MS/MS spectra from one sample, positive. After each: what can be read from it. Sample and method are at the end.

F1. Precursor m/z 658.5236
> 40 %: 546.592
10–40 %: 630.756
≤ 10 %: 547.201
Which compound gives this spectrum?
Likely inorganic or metal-containing ion. A better scan would help confirm this. (p = 0.72). Retention time: 42.1 min.

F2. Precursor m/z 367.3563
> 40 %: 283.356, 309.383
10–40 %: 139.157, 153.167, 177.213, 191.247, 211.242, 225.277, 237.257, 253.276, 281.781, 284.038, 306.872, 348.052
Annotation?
The ion is C24H47O2+. A better scan would help confirm this. Much of the strong signal is not assigned to this ion. Retention time: 42.2 min.

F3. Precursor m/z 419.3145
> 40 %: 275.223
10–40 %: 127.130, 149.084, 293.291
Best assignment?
Tentative composition C26H43O4+. A better scan would help confirm this. (p = 0.72). Retention time: 42.4 min.
Peaks: 275.223: C15H31O4+

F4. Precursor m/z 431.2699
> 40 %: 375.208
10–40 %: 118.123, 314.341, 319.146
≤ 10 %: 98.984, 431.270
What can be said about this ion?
Mass differences fit C4H8 to 375.208. Small ions: 118.123 C6H16NO+. Tentative formulas, best first: C28H35N2O2+ 0.14. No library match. Retention time: 42.4 min.

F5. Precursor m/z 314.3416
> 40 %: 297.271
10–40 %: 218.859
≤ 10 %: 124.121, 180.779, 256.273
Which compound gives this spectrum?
Tentative composition C20H44NO+. Much of the strong signal is not assigned to this ion. Retention time: 42.6 min.

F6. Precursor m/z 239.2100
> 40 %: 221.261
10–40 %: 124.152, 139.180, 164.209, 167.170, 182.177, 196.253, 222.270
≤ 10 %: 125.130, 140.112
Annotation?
The ion is C14H27N2O+. A better scan would help confirm this. Much of the strong signal is not assigned to this ion. Retention time: 42.6 min.

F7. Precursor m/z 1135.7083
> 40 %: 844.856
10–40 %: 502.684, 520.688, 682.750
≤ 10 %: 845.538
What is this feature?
Tentative composition C57H103N2O20+. A better scan would help confirm this. Much of the strong signal is not assigned to this ion. Retention time: 42.7 min.

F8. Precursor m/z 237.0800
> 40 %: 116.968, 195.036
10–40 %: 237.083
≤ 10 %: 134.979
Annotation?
Reads as calcium adduct ion (CaC8H21O3S+). (p = 0.93). Retention time: 42.7 min.

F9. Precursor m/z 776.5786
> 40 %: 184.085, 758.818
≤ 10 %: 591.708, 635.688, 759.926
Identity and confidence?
Tentative composition C42H83NO9P+. A better scan would help confirm this. Much of the strong signal is not assigned to this ion. Retention time: 42.7 min.

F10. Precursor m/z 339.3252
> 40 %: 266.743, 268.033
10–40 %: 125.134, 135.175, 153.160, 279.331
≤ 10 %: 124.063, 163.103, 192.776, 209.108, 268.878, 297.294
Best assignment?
Tentative composition C22H43O2+. Much of the strong signal is not assigned to this ion. Retention time: 42.8 min.

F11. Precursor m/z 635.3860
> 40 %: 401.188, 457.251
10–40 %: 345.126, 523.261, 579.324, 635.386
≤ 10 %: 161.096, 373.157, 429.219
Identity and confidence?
Mass differences fit C4H8 to 579.324. Tentative formulas, best first: C39H56O5P+ 0.15. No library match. Retention time: 42.8 min.

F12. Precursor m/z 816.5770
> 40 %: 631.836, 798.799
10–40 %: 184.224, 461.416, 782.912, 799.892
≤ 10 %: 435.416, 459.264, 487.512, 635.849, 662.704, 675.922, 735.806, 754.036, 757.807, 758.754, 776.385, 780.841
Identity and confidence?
Tentative composition C44H83NO10P+. A better scan would help confirm this. Much of the strong signal is not assigned to this ion. Retention time: 42.9 min.

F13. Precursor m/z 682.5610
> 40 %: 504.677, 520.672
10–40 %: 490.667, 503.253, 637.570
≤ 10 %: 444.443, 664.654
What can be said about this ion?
The ion is C40H76NO7+. A better scan would help confirm this. Much of the strong signal is not assigned to this ion. Retention time: 43.0 min.

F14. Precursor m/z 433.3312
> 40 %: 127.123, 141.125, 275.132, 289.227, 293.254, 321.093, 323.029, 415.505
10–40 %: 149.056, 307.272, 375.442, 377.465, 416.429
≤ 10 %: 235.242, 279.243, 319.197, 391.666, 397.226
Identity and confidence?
Tentative composition C27H45O4+. A better scan would help confirm this. Much of the strong signal is not assigned to this ion. Retention time: 43.0 min.

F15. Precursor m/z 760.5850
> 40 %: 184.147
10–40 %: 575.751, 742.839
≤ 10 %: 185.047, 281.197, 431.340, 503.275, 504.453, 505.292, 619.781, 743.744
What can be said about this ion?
Tentative composition C42H83NO8P+. Class: Glycerophospholipids. (p = 0.88). Retention time: 43.1 min.
Peaks: 505.292: C25H46O8P+; 504.453: C29H63NO3P+

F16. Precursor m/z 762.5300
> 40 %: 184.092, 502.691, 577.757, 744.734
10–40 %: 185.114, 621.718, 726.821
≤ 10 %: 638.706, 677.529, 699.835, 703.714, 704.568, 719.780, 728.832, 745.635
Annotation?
The ion is C40H77NO10P+. A better scan would help confirm this. Much of the strong signal is not assigned to this ion. Retention time: 43.1 min.

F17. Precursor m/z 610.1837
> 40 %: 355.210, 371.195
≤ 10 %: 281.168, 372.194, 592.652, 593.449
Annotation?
Likely siloxane background ion. A better scan would help confirm this. (p = 0.93). Retention time: 43.2 min.

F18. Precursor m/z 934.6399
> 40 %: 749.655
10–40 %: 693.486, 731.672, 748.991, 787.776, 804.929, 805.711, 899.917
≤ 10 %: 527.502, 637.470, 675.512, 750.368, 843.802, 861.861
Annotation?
Tentative composition C56H88NO10+. A better scan would help confirm this. (p = 0.80). Retention time: 43.2 min.
Peaks: 749.655: C54H85O+; 693.486: C39H67NO9+•; 637.470: C37H65O8+; 527.502: C33H67O4+

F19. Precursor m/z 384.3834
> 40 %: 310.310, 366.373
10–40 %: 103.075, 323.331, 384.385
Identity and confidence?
A weak lead: NAE 22:0, C24H49NO2, [M+H]+. (p = 0.52). Retention time: 43.2 min.
Peaks: 384.385: C24H50NO2+ precursor; 366.373: C24H48NO+ (H2O lost); 323.331: C22H43O+ (C2H7NO lost); 310.310: C20H40NO+ (C4H10O lost); 103.075: C5H11O2+

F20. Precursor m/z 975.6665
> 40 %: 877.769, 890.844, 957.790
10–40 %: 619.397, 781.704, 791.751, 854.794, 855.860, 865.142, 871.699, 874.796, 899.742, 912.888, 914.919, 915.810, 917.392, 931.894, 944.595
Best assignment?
Tentative composition C58H91N2O10+. This ion alone may not settle the call. Much of the strong signal is not assigned to this ion. Retention time: 43.2 min.

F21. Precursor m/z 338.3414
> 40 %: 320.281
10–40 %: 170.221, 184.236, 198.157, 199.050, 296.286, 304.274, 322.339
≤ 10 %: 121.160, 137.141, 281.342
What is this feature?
Tentative composition C22H44NO+. A better scan would help confirm this. Much of the strong signal is not assigned to this ion. Retention time: 43.3 min.

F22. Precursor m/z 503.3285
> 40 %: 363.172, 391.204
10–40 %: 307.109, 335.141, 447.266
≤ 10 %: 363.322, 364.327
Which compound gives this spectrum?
[M+H]+ of C30H47O4P; best candidate, uncertain: bis(2,4-ditert-butylphenyl) ethyl phosphate, CCOP(=O)(Oc1ccc(C(C)(C)C)cc1C(C)(C)C)Oc1ccc(C(C)(C)C)cc1C(C)(C)C. Class: Organic phosphoric acids and derivatives. (p = 0.65). Retention time: 43.3 min.
Structure candidates for C30H47O4P [M+H]+, most likely first: 65% bis(2,4-ditert-butylphenyl) ethyl phosphate, CCOP(=O)(Oc1ccc(C(C)(C)C)cc1C(C)(C)C)Oc1ccc(C(C)(C)C)cc1C(C)(C)C; 35% something else
Peaks: 447.266: C26H40O4P+ (C4H8 lost); 391.204: C22H32O4P+; 363.172: C20H28O4P+; 335.141: C18H24O4P+; 307.109: C16H20O4P+

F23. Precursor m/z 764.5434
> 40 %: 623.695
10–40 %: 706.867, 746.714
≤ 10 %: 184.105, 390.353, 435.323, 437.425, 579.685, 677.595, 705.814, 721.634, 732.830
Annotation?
Tentative composition C40H79NO10P+. Much of the strong signal is not assigned to this ion. Retention time: 43.4 min.

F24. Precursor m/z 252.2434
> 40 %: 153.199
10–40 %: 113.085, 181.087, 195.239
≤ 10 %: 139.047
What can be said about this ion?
The ion is C15H30N3+. A better scan would help confirm this. Much of the strong signal is not assigned to this ion. Retention time: 43.5 min.

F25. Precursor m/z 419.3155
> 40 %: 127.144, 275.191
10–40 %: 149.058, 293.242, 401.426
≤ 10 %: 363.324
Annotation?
The ion is C26H43O4+. A better scan would help confirm this. Much of the strong signal is not assigned to this ion. Retention time: 43.5 min.

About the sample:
Organism or sample type: Homo sapiens
Instrument: LTQ Orbitrap Velos
Time: 36 h
Material: primary human airway epithelial cells
Method: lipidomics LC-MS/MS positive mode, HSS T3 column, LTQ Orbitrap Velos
Treatment: icMERS-CoV infection
Data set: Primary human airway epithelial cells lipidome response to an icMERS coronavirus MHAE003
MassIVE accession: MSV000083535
